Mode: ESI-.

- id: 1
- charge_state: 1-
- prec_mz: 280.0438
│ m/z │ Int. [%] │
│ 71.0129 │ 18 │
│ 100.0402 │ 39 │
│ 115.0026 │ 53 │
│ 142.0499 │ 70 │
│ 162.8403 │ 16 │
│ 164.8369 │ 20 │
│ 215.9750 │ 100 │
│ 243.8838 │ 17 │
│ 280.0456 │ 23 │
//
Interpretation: Not annotated. Elutes at 156 s. Collision energy 40.

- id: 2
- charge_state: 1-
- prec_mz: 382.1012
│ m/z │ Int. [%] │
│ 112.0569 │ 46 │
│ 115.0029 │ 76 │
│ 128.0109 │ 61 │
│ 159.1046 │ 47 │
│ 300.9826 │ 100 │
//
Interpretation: Tentative composition C14H16N5O8-. This scan alone may not settle the call. Elutes at 157 s. Collision energy 40.
Peak assignments: 115.0029 C4H3O4-; 128.0109 C5H4O4-•; 159.1046 C11H13N-•

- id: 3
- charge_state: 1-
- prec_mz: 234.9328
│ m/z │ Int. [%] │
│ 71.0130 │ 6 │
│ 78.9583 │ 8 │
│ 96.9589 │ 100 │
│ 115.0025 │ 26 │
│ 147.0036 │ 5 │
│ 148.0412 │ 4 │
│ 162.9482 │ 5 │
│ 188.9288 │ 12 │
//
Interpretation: Likely inorganic or metal-containing ion. The spectrum may be mixed. Elutes at 158 s. Collision energy 40.

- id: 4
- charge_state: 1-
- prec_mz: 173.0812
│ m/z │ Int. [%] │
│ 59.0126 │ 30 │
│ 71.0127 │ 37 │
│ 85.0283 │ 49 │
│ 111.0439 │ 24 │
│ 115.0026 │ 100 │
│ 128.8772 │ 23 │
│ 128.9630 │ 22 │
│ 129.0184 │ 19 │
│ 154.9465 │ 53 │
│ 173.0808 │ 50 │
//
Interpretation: Tentative composition C8H13O4-. The spectrum may be mixed. Elutes at 158 s. Collision energy 40.
Peak assignments: 59.0126 C2H3O2- loss of C6H10O2; 71.0127 C3H3O2- loss of C5H10O2; 85.0283 C4H5O2- loss of C4H8O2; 111.0439 C6H7O2- loss of C2H6O2; 115.0026 C4H3O4- loss of C4H10; 129.0184 C5H5O4- loss of C3H8; 173.0808 C8H13O4- (precursor)

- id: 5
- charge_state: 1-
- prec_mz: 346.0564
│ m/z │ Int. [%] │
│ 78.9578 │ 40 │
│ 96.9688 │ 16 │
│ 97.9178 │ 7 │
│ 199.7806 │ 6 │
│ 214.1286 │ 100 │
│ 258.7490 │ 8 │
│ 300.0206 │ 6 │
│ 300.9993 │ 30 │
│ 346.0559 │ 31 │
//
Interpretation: The ion is C10H13N5O7P-. This scan alone may not settle the call. Elutes at 159 s. Collision energy 40.

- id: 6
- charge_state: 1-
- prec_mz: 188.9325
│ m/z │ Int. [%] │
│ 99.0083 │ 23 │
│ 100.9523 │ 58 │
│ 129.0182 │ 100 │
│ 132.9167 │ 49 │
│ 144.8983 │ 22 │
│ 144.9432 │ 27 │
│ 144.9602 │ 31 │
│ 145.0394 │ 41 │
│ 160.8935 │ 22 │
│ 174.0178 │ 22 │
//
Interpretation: Likely inorganic or metal-containing ion. The spectrum may be mixed. Elutes at 159 s. Collision energy 40.

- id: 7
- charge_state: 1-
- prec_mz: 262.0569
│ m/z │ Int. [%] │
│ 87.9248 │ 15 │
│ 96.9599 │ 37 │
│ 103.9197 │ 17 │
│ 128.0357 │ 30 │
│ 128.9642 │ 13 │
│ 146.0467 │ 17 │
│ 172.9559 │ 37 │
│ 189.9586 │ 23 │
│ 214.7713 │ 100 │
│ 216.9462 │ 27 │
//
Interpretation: Likely inorganic or metal-containing ion. The spectrum may be mixed. Elutes at 159 s. Collision energy 40.

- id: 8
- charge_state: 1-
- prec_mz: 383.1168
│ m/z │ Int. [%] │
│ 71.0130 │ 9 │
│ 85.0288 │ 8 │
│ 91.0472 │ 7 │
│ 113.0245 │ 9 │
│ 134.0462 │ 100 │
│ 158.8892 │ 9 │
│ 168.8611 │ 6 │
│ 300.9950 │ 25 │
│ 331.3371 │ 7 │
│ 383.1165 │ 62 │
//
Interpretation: No annotation. Elutes at 160 s. Collision energy 40.

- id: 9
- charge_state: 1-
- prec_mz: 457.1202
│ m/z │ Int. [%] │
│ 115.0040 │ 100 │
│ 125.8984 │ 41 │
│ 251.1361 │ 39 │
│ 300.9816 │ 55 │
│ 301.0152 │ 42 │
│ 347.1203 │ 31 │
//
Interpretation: Tentative composition C16H25O15-. This scan alone may not settle the call. Some main peaks are unassigned, so the spectrum may be mixed. Elutes at 160 s. Collision energy 40.

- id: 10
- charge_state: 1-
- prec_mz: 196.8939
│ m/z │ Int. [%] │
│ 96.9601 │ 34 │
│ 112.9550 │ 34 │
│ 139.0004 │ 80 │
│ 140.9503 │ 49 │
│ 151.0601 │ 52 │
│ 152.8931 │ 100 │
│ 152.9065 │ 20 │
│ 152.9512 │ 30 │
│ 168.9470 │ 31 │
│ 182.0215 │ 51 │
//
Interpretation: Likely inorganic or metal-containing ion. The spectrum may be mixed. Elutes at 161 s. Collision energy 40.

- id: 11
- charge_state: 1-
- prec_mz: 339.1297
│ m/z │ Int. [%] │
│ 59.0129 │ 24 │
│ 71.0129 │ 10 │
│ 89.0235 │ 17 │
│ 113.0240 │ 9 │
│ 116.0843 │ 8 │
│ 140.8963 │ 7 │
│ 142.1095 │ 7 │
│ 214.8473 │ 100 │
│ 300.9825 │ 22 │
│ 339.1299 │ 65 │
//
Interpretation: Not annotated. Elutes at 162 s. Collision energy 40.

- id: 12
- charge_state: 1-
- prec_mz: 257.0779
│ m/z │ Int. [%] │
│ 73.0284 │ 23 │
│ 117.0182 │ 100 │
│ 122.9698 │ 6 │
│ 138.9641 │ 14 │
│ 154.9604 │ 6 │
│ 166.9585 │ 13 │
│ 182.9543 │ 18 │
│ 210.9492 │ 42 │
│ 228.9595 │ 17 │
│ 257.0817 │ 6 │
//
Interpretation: Likely inorganic or metal-containing ion. This scan alone may not settle the call. The spectrum may be mixed. Elutes at 162 s. Collision energy 40.

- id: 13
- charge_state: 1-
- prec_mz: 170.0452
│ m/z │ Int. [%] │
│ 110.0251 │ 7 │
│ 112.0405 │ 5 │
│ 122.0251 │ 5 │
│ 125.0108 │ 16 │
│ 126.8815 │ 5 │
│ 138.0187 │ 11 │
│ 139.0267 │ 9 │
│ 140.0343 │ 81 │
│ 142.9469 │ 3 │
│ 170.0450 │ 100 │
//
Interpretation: Precursor loses CH2O to 140.0343, CH4O to 138.0187. Elutes at 163 s. Collision energy 40.

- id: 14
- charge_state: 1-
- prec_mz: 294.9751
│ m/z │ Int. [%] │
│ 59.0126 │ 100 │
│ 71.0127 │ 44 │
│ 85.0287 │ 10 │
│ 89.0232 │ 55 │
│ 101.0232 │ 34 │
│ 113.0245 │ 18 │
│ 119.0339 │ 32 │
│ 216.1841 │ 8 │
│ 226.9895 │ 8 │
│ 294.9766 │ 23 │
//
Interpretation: No confident match or formula. The spectrum may be mixed. Elutes at 164 s. Collision energy 40.

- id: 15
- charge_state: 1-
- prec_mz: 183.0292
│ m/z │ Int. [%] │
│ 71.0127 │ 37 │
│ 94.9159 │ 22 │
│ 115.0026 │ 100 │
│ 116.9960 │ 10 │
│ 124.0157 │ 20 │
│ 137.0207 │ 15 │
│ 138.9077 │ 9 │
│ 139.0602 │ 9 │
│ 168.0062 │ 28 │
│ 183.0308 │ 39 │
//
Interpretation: Tentative composition C8H7O5-. This scan alone may not settle the call. The spectrum may be mixed. Elutes at 164 s. Collision energy 40.
Peak assignments: 71.0127 C3H3O2- loss of C5H4O3; 115.0026 C4H3O4- loss of C4H4O; 124.0157 C6H4O3-•; 168.0062 C7H4O5-•; 183.0308 C8H7O5- (precursor)

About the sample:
Species: Triticum aestivum
MS platform: Thermo Q Exactive HF-X Orbitrap
Strain: Zhoumai 22
Extract: 80% methanol
Method: negative polarity, C18
Material: grain
Sample: chromatography: Reversed phase; Thermo Hypersil GOLD C18 (100 x 2.1mm, 1.9um); sample source: wheat grains
Title: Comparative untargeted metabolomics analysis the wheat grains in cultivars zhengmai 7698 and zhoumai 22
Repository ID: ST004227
